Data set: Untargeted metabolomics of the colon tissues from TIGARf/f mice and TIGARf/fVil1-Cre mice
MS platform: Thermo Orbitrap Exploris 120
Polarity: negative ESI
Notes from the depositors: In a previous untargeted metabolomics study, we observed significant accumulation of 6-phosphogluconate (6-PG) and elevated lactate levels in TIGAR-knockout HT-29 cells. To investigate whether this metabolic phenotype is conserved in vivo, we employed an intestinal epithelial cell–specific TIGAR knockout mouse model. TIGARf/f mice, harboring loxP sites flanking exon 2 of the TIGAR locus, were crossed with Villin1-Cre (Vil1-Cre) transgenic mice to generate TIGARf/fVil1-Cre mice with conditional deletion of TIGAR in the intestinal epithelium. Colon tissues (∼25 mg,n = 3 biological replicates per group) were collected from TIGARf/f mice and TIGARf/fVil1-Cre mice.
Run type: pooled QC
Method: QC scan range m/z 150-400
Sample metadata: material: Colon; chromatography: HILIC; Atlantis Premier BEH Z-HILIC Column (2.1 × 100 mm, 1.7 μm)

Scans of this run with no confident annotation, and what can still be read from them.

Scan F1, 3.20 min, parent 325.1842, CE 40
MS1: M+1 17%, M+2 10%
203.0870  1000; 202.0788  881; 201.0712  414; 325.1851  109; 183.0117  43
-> Tentative formulas, best first: C19H22FN4-, score 0.12.

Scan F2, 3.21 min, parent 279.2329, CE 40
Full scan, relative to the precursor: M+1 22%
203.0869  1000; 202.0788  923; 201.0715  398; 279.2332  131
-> Tentative composition C18H31O2-. Much of the strong signal is not assigned to this ion.

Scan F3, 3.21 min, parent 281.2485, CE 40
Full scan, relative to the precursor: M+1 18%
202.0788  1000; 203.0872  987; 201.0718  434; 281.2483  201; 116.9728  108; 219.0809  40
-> Composition C18H33O2-; not identified further. Much of the strong signal is not assigned to this ion.

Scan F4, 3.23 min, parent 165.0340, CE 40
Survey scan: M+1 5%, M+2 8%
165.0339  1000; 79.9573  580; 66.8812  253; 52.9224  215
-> C4H9N2O3S-; most likely C4H10N2O3S as [M-H]-. No structure assigned. Confidence 0.71.

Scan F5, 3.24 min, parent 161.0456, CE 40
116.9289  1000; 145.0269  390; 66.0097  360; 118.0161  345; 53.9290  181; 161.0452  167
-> Composition C6H9O5-; not identified further. This scan alone may not settle the call. Much of the strong signal is not assigned to this ion. The spectrum may be mixed.

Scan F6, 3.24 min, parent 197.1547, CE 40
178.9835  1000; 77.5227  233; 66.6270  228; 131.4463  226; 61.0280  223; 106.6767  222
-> Composition C12H21O2-; not identified further. This scan alone may not settle the call. Much of the strong signal is not assigned to this ion. The spectrum may be mixed.

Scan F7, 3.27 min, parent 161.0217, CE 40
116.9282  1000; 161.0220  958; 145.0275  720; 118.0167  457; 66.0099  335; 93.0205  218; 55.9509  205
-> Tentative composition C5HN6O-. The spectrum may be mixed.

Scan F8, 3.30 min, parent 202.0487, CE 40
59.0139  1000 = C2H3O2-; 107.0503  394 = C7H7O- (loss of C2H2NNaO2); 61.9883  322; 119.9484  228; 106.0428  220 = C7H6O-•; 171.9313  197; 90.0426  196
-> Tentative composition C9H9NNaO3-. This ion alone may not settle the call. Confidence 0.88. The spectrum may be mixed.
